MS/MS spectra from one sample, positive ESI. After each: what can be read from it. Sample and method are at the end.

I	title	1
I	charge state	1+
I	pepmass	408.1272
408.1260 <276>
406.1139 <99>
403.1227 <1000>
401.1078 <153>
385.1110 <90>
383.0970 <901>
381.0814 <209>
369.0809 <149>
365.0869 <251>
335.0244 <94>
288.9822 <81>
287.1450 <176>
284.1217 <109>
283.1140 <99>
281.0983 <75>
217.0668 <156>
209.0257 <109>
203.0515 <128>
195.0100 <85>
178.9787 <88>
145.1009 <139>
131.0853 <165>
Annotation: No annotation. Retention time: 9.2 min.

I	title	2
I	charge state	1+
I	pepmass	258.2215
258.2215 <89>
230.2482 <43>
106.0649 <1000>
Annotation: C18H28N+; most likely C18H27N as [M+H]+. No structure assigned. Confidence 0.78. Retention time: 10.8 min.
Fragment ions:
- 258.2215 precursor
- 106.0649 C7H8N+ (loss of C11H20)

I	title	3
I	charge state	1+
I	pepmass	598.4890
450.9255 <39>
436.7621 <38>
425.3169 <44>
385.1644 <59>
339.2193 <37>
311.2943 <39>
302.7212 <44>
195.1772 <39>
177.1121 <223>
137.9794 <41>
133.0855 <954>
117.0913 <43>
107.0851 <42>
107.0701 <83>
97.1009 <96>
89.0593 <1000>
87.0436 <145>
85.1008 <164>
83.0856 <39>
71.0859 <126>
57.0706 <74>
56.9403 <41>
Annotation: [M+NH4]+ of C31H64O9; a weak lead is CCCCCCCCCCCCCCCOCCOCCOCCOCCOCCOCCOCCOCCO or something close to it. Confidence 0.64. Retention time: 10.9 min.
Candidates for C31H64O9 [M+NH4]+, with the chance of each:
- CCCCCCCCCCCCCCCOCCOCCOCCOCCOCCOCCOCCOCCO, p=0.64
- none of these, p=0.36
Fragment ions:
- 117.0913 C6H13O2+
- 107.0851 C8H11+
- 107.0701 C4H11O3+
- 97.1009 C7H13+
- 87.0436 C4H7O2+
- 85.1008 C6H13+
- 71.0859 C5H11+
- 57.0706 C4H9+

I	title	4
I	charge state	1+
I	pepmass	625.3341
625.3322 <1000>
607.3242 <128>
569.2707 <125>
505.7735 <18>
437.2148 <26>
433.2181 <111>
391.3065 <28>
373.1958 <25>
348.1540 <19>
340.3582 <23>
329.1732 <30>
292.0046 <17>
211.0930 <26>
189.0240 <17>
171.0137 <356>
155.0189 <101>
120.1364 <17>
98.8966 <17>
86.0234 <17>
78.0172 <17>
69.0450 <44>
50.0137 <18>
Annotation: Neutral losses: H2O to 607.3242, C4H8 to 569.2707. Candidate ion formulas, none certain: C31H49N2O11+ (score 0.11, explains 87%). Retention time: 11.0 min.

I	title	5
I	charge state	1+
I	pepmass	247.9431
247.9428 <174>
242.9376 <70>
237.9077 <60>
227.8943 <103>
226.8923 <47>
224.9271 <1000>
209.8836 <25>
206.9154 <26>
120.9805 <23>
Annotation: Likely inorganic or metal-containing ion. Confidence 0.80. Retention time: 14.4 min.

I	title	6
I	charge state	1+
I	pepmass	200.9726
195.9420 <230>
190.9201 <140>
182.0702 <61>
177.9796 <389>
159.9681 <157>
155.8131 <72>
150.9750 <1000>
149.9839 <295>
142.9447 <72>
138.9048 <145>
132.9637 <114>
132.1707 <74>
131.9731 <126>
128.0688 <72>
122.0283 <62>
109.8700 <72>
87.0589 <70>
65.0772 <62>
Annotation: Likely inorganic or metal-containing ion. Confidence 0.80. Retention time: 14.9 min.

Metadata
Instrument: LTQ Orbitrap Elite
Run type: blank
Title: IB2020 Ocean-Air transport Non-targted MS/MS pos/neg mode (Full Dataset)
